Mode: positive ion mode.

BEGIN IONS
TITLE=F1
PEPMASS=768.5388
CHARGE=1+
377.263 100
376.260 97 C21H34N3O3+
378.266 22
206.905 3
520.754 3
376.220 3
244.052 2
END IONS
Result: Likely CC(C)(C)C(=O)Nc1cc(NC(=O)C(C)(C)C)cc(NC(=O)C(C)(C)C)c1 (C21H33N3O3, [2M+NH4]+). This ion alone may not settle the call. Confidence 0.71. Observed at 4.9 min.

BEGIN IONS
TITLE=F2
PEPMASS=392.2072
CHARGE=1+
376.260 100
305.139 70 C17H21O5+ (loss of C4H9NO)
347.149 24 C19H23O6+ (loss of C2H7N)
259.134 20 C16H19O3+
149.024 17 C8H5O3+
351.157 13
287.128 12 C17H19O4+
97.065 9 C6H9O+
217.087 8 C13H13O3+
301.145 7 C18H21O4+ (loss of C3H9NO2)
306.142 5
219.101 5 C13H15O3+
115.076 5 C6H11O2+
205.122 4 C13H17O2+
END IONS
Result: Ion formula probably C21H30NO6+. Confidence 0.55. Observed at 5.0 min.

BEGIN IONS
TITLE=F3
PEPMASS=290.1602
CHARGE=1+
169.086 100 C9H13O3+
127.076 32 C7H11O2+
101.060 28 C5H9O2+
97.065 21 C6H9O+
167.107 20 C10H15O2+
139.113 19 C9H15O+
123.081 18
227.128 17 C12H19O4+ (loss of CH5NO2)
111.044 15 C6H7O2+
109.065 15 C7H9O+
99.044 13 C5H7O2+
95.086 11 C7H11+
185.118 10 C10H17O3+
259.097 7
END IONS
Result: Ion C13H24NO6+, likely [M+NH4]+ of C13H20O6; structure open. Confidence 0.88. Observed at 5.1 min.
Structure candidates for C13H20O6 [M+NH4]+, most likely first: 6,8-dioxotridecanedioic acid, O=C(O)CCCCC(=O)CC(=O)CCCCC(=O)O (5%); CCC1CC(=O)OC(C)CC(=O)OC(C)CC(=O)O1 (3%); CC(C)(CC(=O)CC(=O)CC(C)(C)C(=O)O)C(=O)O (in silico) (3%); other (89%)

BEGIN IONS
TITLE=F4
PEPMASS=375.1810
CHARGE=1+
273.112 100 C16H17O4+
237.076 42 C12H13O5+
255.102 28 C16H15O3+
69.070 23 C5H9+
245.118 17 C15H17O3+
97.065 13 C6H9O+
205.050 11 C11H9O4+
123.081 10
99.044 10 C5H7O2+
203.108 9 C13H15O2+
274.116 9
115.076 7 C6H11O2+
113.060 7 C6H9O2+
111.081 7 C7H11O+
END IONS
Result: Ion C21H27O6+, likely [M+H]+ of C21H26O6; structure open. Confidence 0.84. Observed at 5.2 min.

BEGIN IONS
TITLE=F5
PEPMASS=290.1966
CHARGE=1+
169.086 100
127.076 36 C7H11O2+
101.060 29 C5H9O2+
123.081 27
167.107 24
97.065 22 C6H9O+
227.128 20 C12H19O4+ (loss of C2H9NO)
109.065 17 C7H9O+
121.101 16 C9H13+
139.112 15 C9H15O+
95.086 13 C7H11+
113.060 12 C6H9O2+
111.044 12 C6H7O2+
99.044 10 C5H7O2+
END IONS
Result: Ion C14H28NO5+, likely [M+NH4]+ of C14H24O5; structure open. Confidence 0.90. Observed at 4.9 min.

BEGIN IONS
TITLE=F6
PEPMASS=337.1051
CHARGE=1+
337.105 100 C18H18NaO5+ (precursor)
179.070 16 C10H11O3+
97.065 15 C6H9O+
123.081 15
101.060 12 C5H9O2+
115.076 10 C6H11O2+
153.092 9 C9H13O2+
109.065 7 C7H9O+
59.050 6 C3H7O+
214.229 6
99.859 6
215.072 5 C13H11O3+
95.086 5 C7H11+
63.003 5
END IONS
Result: Ion formula probably C18H18NaO5+. This scan alone may not settle the call. Confidence 0.90. Observed at 5.3 min.
Structure candidates for C18H18O5 [M+Na]+, most likely first: [1-(4-methoxyphenyl)-1-oxopropan-2-yl] 2-phenoxyacetate, COc1ccc(C(=O)C(C)OC(=O)COc2ccccc2)cc1 (12%); 4-[(E)-2-(3,4,5-trimethoxyphenyl)ethenyl]benzoic acid, COc1cc(C=Cc2ccc(C(=O)O)cc2)cc(OC)c1OC (4%); O=C(O)CC1COc2cc(OCCOc3ccccc3)ccc21 (4%); other (80%)

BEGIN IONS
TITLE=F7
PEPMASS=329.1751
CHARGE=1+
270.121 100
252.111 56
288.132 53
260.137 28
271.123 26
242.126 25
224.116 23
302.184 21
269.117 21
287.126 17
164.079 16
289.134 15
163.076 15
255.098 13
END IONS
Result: Ion formula probably C20H25O4+. Much of the strong signal is not assigned to this ion. Observed at 5.3 min.

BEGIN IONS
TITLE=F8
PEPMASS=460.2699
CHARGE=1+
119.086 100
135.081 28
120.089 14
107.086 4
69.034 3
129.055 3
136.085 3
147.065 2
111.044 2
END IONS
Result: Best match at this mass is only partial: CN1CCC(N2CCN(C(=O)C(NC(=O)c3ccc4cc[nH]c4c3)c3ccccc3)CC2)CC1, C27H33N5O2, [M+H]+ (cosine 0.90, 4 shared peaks). No formula scored well. By mass alone: 135.081 C9H11O+, 119.086 C9H11+. Observed at 5.1 min.

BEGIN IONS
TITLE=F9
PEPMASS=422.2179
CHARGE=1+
285.149 100 C18H21O3+
317.174 13
271.097 12
286.153 10
243.102 6 C15H15O3+
275.128 5 C16H19O4+
331.119 4
373.166 2
END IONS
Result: Ion formula probably C22H32NO7+. Confidence 0.54. Observed at 5.3 min.

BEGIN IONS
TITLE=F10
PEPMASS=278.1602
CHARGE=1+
115.076 100 C6H11O2+
97.065 97 C6H9O+
107.967 55
125.060 29 C7H9O2+
69.070 13 C5H9+
101.060 11 C5H9O2+
123.081 11
109.065 11 C7H9O+
165.091 8 C10H13O2+
55.055 8 C4H7+
57.034 7 C3H5O+
99.044 7 C5H7O2+
59.050 6 C3H7O+
169.087 6 C9H13O3+
END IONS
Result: Ion C12H24NO6+, likely [M+NH4]+ of C12H20O6; structure open. Confidence 0.90. Observed at 5.0 min.

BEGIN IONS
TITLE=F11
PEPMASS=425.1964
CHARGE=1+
337.144 100 C21H21O4+ (loss of C4H8O2)
383.149 48 C22H23O6+ (loss of C3H6)
338.148 46
384.153 23
352.167 12 C22H24O4+•
367.118 8 C21H19O6+ (loss of C4H10)
425.198 7 C25H29O6+ (precursor)
339.155 6
382.142 6
353.171 5
321.150 4 C21H21O3+
336.137 3
368.122 3
219.066 3
END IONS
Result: Ion formula probably C25H29O6+. Confidence 0.62. Observed at 5.3 min.

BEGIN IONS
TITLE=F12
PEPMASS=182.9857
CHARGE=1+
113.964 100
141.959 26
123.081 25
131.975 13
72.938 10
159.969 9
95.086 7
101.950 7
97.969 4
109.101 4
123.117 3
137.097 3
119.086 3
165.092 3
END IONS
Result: Reads as inorganic or metal-containing ion. Confidence 0.80. Observed at 5.1 min.

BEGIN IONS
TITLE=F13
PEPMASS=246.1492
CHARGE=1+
111.044 100 C6H7O2+
94.065 32 C6H8N+
146.060 23 C9H8NO+
186.092 18 C12H12NO+ (loss of C3H8O)
124.087 14
204.102 13 C12H14NO2+ (loss of C3H6)
112.048 8
158.097 8 C11H12N+ (loss of C4H8O2)
246.149 4 C15H20NO2+ (precursor)
187.095 4
95.069 4
205.106 3
169.086 3
147.064 3
END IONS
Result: Ion C15H20NO2+, likely [M+H]+ of C15H19NO2; structure open. Confidence 0.81. Observed at 5.1 min.

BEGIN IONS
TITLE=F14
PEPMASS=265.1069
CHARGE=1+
233.081 100 C13H13O4+ (loss of CH4O)
252.069 64
265.107 43 C14H17O5+ (precursor)
205.086 7 C12H13O3+ (loss of C2H4O2)
234.084 6
250.084 6
223.097 3
123.081 2
101.060 2
103.972 2
END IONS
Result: Ion C14H17O5+, likely [M+H]+ of C14H16O5; structure open. Confidence 0.87. Observed at 4.9 min.

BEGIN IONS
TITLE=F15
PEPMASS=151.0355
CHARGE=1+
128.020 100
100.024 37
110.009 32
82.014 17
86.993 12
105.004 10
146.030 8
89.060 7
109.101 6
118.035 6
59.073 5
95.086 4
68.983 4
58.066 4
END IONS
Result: Probably not a sample metabolite as such: magnesium adduct ion, MgC5H7N2O2+. Confidence 0.79. Observed at 5.0 min.

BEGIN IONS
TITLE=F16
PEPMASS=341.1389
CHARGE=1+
273.113 100 C16H17O4+ (loss of C4H4O)
163.076 68 C10H11O2+
301.108 49 C17H17O5+ (loss of C3H4)
105.034 48 C7H5O+
283.097 25 C17H15O4+ (loss of C3H6O)
265.087 18 C17H13O3+ (loss of C3H8O2)
255.100 15
259.060 10 C14H11O5+ (loss of C6H10)
314.148 9
274.115 9
273.079 8
123.042 6
315.159 5
302.110 5
END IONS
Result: The ion is C20H21O5+. This scan alone may not settle the call. Confidence 0.96. Observed at 5.3 min.

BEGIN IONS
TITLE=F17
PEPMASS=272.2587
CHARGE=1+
193.123 100
101.060 95 C5H9O2+
111.044 95
113.060 91 C6H9O2+
95.086 85 C7H11+
97.065 82 C6H9O+
221.118 81
109.065 74 C7H9O+
111.081 74 C7H11O+
211.134 56
99.044 53 C5H7O2+
137.097 51 C9H13O+
123.081 50
239.128 49
END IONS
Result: The ion is C16H34NO2+. This scan alone may not settle the call. Confidence 0.98. Observed at 5.1 min.
Structure candidates for C16H33NO2 [M+H]+, most likely first: 2-(Dodecyldimethylammonio)acetate, CCCCCCCCCCCC[N+](C)(C)CC(=O)[O-] (30%); other (70%)

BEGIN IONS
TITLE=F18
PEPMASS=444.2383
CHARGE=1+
312.172 100 C20H24O3+•
270.127 21
311.165 20 C20H23O3+
269.118 15 C17H17O3+
313.176 13
233.118 13 C14H17O3+
285.149 11 C18H21O3+
297.149 11 C19H21O3+
241.123 10 C16H17O2+
123.081 6
391.189 6
151.039 5 C8H7O3+
294.162 5
287.128 5 C17H19O4+
END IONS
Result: Ion C25H34NO6+, likely [M+NH4]+ of C25H30O6; structure open. Confidence 0.79. Observed at 5.0 min.

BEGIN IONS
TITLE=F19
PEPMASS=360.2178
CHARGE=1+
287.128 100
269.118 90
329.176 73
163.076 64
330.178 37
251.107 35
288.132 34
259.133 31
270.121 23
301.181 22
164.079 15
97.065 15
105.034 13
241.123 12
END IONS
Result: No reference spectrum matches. Formula candidates: C21H30NO4+ 0.33. Neutral losses: CH5N to 329.176. By mass alone: 97.065 C6H9O+. Observed at 5.3 min.

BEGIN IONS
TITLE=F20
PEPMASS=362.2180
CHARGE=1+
99.044 100 C5H7O2+
257.118 92
215.071 75
97.065 67 C6H9O+
107.967 39
113.060 38 C6H9O2+
101.060 32 C5H9O2+
258.121 27
123.081 27
111.081 23 C7H11O+
69.070 22 C5H9+
85.065 20 C5H9O+
57.034 20 C3H5O+
71.050 19 C4H7O+
END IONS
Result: Ion C17H32NO7+, likely [M+NH4]+ of C17H28O7; structure open. This scan alone may not settle the call. Confidence 0.78. Observed at 4.8 min.

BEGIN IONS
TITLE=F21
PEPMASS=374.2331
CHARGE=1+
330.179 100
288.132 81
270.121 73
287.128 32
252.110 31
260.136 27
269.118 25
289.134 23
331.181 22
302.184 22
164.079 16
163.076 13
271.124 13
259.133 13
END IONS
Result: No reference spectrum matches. No formula scored well. Observed at 5.3 min.

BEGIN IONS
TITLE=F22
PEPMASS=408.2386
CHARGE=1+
261.112 100 C15H17O4+
127.039 52 C6H7O3+
262.116 24
219.065 23 C12H11O4+
275.130 10
305.927 10
233.116 9
296.102 8
302.827 8
223.784 7
71.050 7 C4H7O+
200.210 7
67.974 7
57.034 6 C3H5O+
END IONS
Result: Ion formula probably C22H34NO6+. Confidence 0.63. Observed at 5.2 min.

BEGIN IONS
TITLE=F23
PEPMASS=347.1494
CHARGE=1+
305.139 100 C17H21O5+ (loss of C2H2O)
259.134 71 C16H19O3+ (loss of C3H4O3)
217.086 41 C13H13O3+
205.123 25 C13H17O2+
241.123 23 C16H17O2+
287.127 21
189.092 15 C12H13O2+
169.086 14 C9H13O3+
205.087 13 C12H13O3+
219.101 10 C13H15O3+
101.060 10 C5H9O2+
245.081 10 C14H13O4+
175.075 10 C11H11O2+
177.055 10 C10H9O3+
END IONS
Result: [M+H]+ of C19H22O6; a weak lead is C=C(C)C1(O)OC2CC3(C)OC(=CC3=O)C(C)=CC3OC(=O)C1(C)C32 or something close to it. Confidence 0.53. Observed at 5.0 min.
Structure candidates for C19H22O6 [M+H]+, most likely first: C=C(C)C1(O)OC2CC3(C)OC(=CC3=O)C(C)=CC3OC(=O)C1(C)C32 (10%); other (90%)

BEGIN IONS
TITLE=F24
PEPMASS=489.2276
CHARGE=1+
447.217 100 C28H31O5+ (loss of H3NaO)
448.220 15
97.065 12 C6H9O+
123.081 9
99.045 6 C5H7O2+
289.145 6 C17H21O4+
69.071 5 C5H9+
END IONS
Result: Ion formula probably C28H34NaO6+. This ion alone may not settle the call. Confidence 0.58. Observed at 5.3 min.

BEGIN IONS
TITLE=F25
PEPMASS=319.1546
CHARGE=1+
244.073 100 C14H12O4+•
319.155 98 C18H23O5+ (precursor)
245.080 56
259.133 45 C16H19O3+ (loss of C2H4O2)
276.100 37 C15H16O5+•
217.087 26 C13H13O3+
203.071 20 C12H11O3+
231.137 20
175.076 15 C11H11O2+
277.107 14
97.065 12 C6H9O+
235.097 11 C13H15O4+ (loss of C5H8O)
260.138 9
123.081 8
END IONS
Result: Ion C18H23O5+, likely [M+H]+ of C18H22O5; structure open. Confidence 0.72. Observed at 5.4 min.

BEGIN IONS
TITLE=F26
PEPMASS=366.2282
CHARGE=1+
289.144 100 C17H21O4+ (loss of C3H11NO)
155.071 38 C8H11O3+
247.097 12
290.148 10
127.076 8 C7H11O2+
95.049 8 C6H7O+
229.087 4
193.086 4
85.065 3
123.080 3
67.055 2
211.216 2
97.065 2
306.107 2
END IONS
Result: Ion C20H32NO5+, likely [M+NH4]+ of C20H28O5; structure open. Confidence 0.71. Observed at 5.0 min.

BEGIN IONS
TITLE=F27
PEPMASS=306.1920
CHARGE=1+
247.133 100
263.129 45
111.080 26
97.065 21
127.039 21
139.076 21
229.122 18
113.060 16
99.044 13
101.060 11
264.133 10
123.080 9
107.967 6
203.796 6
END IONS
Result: Ion formula probably C14H28NO6+. This scan alone may not settle the call. Much of the strong signal is not assigned to this ion. Observed at 4.9 min.

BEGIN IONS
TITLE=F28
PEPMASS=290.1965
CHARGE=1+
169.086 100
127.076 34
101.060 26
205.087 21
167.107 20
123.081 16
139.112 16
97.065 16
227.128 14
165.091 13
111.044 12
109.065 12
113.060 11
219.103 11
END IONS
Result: Ion C14H28NO5+, likely [M+NH4]+ of C14H24O5; structure open. Much of the strong signal is not assigned to this ion. Observed at 5.4 min.

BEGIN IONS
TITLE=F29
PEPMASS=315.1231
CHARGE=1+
275.128 100
193.087 67 C11H13O3+
150.063 54
257.117 52 C16H17O3+ (loss of C2H2O2)
149.060 48 C9H9O2+
229.123 38 C15H17O2+ (loss of C3H2O3)
151.076 36 C9H11O2+
275.164 30
247.133 29
95.086 25 C7H11+
233.118 24 C14H17O3+ (loss of C4H2O2)
211.112 22 C15H15O+
239.107 21 C16H15O2+ (loss of C2H4O3)
187.112 20 C13H15O+
END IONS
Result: Ion C18H19O5+, likely [M+H]+ of C18H18O5; structure open. Confidence 0.84. Observed at 5.3 min.

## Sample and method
Source: Homo sapiens
Acquired on: Q Exactive
Preparation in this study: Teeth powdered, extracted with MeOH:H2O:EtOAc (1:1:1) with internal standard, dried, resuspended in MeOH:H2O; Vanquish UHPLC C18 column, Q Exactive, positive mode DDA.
Treatment: peroxymonosulfate bleaching
Material: tooth crown (enamel and dentin)
Method: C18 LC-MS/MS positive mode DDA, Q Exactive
Data set: phase 3 300 human teeth samples
Tags: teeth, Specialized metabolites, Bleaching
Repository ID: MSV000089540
